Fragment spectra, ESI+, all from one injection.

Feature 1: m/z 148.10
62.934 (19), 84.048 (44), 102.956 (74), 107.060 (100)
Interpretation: Reads as inorganic or metal-containing ion. A better scan would help confirm this. RT 9.5 min.

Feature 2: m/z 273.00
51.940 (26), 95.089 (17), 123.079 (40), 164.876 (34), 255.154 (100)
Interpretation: Reads as inorganic or metal-containing ion. A better scan would help confirm this. RT 9.5 min.

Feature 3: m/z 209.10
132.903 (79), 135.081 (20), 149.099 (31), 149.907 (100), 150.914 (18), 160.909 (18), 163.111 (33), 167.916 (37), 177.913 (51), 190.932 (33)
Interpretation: Reads as inorganic or metal-containing ion. RT 9.4 min.

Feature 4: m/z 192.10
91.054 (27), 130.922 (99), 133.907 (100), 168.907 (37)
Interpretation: Reads as inorganic or metal-containing ion. A better scan would help confirm this. RT 9.5 min.

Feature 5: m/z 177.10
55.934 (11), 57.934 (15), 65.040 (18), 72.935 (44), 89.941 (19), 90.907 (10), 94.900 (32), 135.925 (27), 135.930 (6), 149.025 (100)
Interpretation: Reads as inorganic or metal-containing ion. A better scan would help confirm this. RT 9.5 min.

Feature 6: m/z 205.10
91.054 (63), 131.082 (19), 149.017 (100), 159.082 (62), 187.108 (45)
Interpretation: Fragments with one fitting formula: 131.082 C5H11N2O2+, 91.054 C7H7+. Formula: undetermined. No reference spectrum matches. RT 9.4 min.

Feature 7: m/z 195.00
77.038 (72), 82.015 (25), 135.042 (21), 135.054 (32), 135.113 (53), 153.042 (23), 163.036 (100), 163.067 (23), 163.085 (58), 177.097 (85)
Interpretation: Formula: undetermined. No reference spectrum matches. RT 9.5 min.

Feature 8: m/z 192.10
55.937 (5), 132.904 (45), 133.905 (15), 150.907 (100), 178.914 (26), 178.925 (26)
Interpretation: Reads as inorganic or metal-containing ion. A better scan would help confirm this. RT 9.5 min.

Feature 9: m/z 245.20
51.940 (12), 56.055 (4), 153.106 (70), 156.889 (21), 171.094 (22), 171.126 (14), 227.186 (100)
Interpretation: Reads as inorganic or metal-containing ion. A better scan would help confirm this. RT 9.4 min.

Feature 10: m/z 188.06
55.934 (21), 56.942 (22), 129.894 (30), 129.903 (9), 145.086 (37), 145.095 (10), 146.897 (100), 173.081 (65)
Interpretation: Reads as inorganic or metal-containing ion. A better scan would help confirm this. RT 9.5 min.

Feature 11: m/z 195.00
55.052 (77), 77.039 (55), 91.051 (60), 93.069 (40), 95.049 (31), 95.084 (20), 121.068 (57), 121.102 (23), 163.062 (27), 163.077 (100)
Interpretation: Formula: undetermined. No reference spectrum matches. RT 9.4 min.

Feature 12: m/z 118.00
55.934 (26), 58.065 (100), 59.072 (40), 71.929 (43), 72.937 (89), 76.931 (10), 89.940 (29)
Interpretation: Reads as inorganic or metal-containing ion. RT 9.5 min.

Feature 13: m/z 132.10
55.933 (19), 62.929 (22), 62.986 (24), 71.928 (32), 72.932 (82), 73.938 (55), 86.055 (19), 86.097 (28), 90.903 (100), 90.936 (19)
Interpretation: Formula: undetermined. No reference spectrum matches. RT 9.5 min.

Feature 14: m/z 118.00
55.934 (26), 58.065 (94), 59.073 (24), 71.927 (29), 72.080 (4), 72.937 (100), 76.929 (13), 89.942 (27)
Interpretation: Reads as inorganic or metal-containing ion. RT 9.4 min.

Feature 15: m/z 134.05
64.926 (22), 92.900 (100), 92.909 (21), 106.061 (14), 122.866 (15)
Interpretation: Reads as inorganic or metal-containing ion. A better scan would help confirm this. RT 9.5 min.

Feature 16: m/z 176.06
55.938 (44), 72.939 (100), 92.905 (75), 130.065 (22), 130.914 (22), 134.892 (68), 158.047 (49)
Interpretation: Reads as inorganic or metal-containing ion. A better scan would help confirm this. RT 9.5 min.

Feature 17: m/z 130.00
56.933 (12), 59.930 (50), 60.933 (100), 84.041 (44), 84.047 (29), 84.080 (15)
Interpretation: Reads as inorganic or metal-containing ion. A better scan would help confirm this. RT 9.4 min.

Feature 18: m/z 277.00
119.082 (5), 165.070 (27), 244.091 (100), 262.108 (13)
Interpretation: Reads as inorganic or metal-containing ion. A better scan would help confirm this. RT 9.4 min.

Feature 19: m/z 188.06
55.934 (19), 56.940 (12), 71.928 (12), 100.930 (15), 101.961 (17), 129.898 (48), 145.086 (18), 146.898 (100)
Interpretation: Reads as inorganic or metal-containing ion. RT 9.5 min.

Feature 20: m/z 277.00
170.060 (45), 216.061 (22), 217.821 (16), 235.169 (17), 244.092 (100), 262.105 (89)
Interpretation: Reads as inorganic or metal-containing ion. A better scan would help confirm this. RT 9.5 min.

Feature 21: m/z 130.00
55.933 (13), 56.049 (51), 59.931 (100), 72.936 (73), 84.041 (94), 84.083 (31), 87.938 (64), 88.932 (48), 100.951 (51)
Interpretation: Reads as inorganic or metal-containing ion. RT 9.5 min.

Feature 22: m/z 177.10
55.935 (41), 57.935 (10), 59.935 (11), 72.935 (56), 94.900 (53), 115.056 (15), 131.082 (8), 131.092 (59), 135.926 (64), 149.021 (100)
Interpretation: Reads as inorganic or metal-containing ion. A better scan would help confirm this. RT 9.5 min.

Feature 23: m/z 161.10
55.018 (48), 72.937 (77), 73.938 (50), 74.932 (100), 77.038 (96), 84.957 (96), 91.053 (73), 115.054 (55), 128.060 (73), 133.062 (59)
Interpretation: Reads as inorganic or metal-containing ion. A better scan would help confirm this. RT 9.5 min.

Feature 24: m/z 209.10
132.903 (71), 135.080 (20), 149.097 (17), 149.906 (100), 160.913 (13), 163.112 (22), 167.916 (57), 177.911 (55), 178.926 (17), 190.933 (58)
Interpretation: Reads as inorganic or metal-containing ion. RT 9.5 min.

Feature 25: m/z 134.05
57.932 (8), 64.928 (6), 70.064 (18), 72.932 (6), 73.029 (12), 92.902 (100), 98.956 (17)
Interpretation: Reads as inorganic or metal-containing ion. A better scan would help confirm this. RT 9.5 min.

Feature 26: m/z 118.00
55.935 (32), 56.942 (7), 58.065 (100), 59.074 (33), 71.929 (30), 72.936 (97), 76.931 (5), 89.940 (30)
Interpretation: Reads as inorganic or metal-containing ion. RT 9.5 min.

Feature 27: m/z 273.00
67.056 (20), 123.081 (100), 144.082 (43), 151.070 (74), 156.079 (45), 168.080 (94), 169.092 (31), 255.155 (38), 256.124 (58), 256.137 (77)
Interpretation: Reads as inorganic or metal-containing ion. A better scan would help confirm this. RT 9.5 min.

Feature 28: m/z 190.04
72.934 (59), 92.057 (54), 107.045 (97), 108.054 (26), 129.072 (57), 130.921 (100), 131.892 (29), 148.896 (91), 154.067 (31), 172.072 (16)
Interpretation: Reads as inorganic or metal-containing ion. A better scan would help confirm this. RT 9.5 min.

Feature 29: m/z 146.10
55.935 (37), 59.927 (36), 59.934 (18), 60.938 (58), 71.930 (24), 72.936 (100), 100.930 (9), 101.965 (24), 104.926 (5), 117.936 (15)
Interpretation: Reads as inorganic or metal-containing ion. RT 9.5 min.

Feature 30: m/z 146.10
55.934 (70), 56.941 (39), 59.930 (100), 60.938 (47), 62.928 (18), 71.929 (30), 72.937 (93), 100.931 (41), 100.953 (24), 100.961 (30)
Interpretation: Reads as inorganic or metal-containing ion. RT 9.5 min.

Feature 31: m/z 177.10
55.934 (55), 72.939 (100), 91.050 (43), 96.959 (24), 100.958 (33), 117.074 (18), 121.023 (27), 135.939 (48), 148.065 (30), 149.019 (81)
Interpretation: Reads as inorganic or metal-containing ion. A better scan would help confirm this. The spectrum may be mixed. RT 9.4 min.

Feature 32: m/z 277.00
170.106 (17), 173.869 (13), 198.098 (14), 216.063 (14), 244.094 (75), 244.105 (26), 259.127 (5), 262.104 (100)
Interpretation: Reads as inorganic or metal-containing ion. A better scan would help confirm this. RT 9.5 min.

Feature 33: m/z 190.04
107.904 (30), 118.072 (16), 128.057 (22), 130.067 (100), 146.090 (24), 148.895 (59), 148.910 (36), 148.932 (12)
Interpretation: Reads as inorganic or metal-containing ion. A better scan would help confirm this. RT 9.5 min.

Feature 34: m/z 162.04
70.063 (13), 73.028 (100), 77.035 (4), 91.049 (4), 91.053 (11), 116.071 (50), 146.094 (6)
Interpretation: Fragments with one fitting formula: 73.028 C3H5O2+. Formula: undetermined. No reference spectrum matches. RT 9.5 min.

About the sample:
Organism or sample type: Mus musculus
Instrument: ABI Sciex 5600 TripleTOF
Preparation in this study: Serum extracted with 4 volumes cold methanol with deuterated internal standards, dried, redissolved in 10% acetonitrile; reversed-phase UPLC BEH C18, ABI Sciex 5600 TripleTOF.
Treatment: none (chow diet)
Genotype: Ahr heterozygous (Ahr+/-)
Material: serum
Sample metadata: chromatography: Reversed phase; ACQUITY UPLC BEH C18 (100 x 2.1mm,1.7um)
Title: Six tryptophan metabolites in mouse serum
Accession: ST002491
